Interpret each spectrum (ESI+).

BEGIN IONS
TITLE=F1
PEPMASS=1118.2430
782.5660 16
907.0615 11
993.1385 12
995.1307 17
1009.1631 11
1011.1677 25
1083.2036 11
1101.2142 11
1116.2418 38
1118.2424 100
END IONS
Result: Precursor loses NH3 to 1101.2142, H2O + NH3 to 1083.2036. Formula: undetermined. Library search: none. tR 8.9 min.

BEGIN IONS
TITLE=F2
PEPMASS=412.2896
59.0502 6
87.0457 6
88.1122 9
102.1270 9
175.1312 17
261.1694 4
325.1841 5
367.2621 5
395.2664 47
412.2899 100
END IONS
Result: Low-mass fragments fit 102.1270 C6H16N+, 88.1122 C5H14N+, 59.0502 C3H7O+. Formula: undetermined. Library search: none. tR 8.9 min.

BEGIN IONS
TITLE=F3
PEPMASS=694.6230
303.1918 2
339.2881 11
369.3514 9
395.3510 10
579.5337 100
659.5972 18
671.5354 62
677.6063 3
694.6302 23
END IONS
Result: Reads as inorganic or metal-containing ion. (p = 0.80). tR 9.0 min.

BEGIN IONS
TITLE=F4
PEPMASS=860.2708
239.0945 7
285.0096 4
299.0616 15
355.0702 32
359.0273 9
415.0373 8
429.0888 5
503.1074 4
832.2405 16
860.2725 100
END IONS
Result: Reads as siloxane background ion. (p = 0.95). tR 9.0 min.

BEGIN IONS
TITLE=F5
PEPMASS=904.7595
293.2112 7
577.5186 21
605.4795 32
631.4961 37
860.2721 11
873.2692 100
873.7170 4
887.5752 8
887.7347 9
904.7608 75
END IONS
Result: The ion is C55H102NO8+. tR 9.0 min.

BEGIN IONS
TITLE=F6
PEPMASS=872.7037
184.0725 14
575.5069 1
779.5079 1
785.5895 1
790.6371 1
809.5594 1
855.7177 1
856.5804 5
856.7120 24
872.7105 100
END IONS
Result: Tentative composition C50H99NO8P+. tR 9.1 min.

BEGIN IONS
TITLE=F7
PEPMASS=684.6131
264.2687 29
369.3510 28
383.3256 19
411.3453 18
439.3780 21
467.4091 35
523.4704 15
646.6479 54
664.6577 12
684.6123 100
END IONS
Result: The ion is C41H82NO6+. Class: Glycerolipids. (p = 0.99). tR 9.2 min.
Annotated peaks: 264.2687: C18H34N+; 369.3510: C27H45+; 411.3453: C25H47O4+; 439.3780: C27H51O4+; 467.4091: C29H55O4+; 523.4704: C33H63O4+; 684.6123: C41H82NO6+ (precursor)

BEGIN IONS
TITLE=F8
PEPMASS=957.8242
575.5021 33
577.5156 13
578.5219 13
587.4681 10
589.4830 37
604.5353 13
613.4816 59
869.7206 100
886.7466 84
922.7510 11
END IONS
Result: Tentative composition C59H109N2O7+. This ion alone may not settle the call. (p = 0.74). tR 9.3 min.
Annotated peaks: 577.5156: C32H69N2O6+; 587.4681: C37H63O5+; 869.7206: C55H97O7+ (loss of C4H12N2); 886.7466: C55H100NO7+ (loss of C4H9N)

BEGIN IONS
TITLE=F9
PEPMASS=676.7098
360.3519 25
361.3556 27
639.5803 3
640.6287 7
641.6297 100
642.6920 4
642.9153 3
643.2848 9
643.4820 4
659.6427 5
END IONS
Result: Reads as inorganic or metal-containing ion. (p = 0.80). tR 9.3 min.

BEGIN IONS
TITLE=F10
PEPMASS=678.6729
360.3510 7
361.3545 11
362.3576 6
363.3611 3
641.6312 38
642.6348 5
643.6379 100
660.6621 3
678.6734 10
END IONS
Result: Tentative composition C44H88NO3+. (p = 0.65). tR 9.3 min.
Annotated peaks: 643.6379: C44H83O2+ (loss of H2O + NH3); 678.6734: C44H88NO3+ (precursor)

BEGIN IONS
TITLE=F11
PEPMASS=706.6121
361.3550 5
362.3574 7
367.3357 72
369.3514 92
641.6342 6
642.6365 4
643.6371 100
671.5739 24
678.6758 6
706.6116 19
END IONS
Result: The ion is C47H80NO3+. Class: Steroids and steroid derivatives. (p = 0.97). tR 9.3 min.
Annotated peaks: 367.3357: C27H43+; 369.3514: C27H45+; 671.5739: C47H75O2+ (loss of H2O + NH3); 706.6116: C47H80NO3+ (precursor)

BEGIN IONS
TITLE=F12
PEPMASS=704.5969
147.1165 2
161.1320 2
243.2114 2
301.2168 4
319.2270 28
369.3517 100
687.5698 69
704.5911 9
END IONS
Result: Likely the lipid CE 20:5;O (C47H74O3, [M+NH4]+). (p = 0.88). tR 9.5 min.
Annotated peaks: 319.2270: C20H31O3+; 369.3517: C27H45+; 687.5698: C47H75O3+ (loss of NH3); 704.5911: C47H78NO3+ (precursor)

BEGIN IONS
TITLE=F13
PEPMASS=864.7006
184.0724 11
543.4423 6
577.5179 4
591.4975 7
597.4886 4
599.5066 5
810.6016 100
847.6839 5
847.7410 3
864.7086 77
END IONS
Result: Tentative composition C55H94NO6+. Some main peaks are unassigned, so the spectrum may be mixed. tR 9.6 min.

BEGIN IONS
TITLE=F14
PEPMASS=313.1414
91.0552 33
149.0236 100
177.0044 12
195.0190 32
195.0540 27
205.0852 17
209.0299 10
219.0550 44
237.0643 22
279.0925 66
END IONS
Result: [M+H]+ of C19H20O4; probably Benzyl butyl phthalate, CCCCOC(=O)c1ccccc1C(=O)OCc1ccccc1 or a near isomer. Some main peaks are unassigned, so the spectrum may be mixed. tR 9.7 min.

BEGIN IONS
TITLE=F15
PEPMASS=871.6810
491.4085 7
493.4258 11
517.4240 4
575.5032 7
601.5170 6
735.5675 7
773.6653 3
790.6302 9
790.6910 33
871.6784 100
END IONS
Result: Tentative composition C55H92NaO6+. This ion alone may not settle the call. tR 9.7 min.

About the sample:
Run type: pooled QC
Study: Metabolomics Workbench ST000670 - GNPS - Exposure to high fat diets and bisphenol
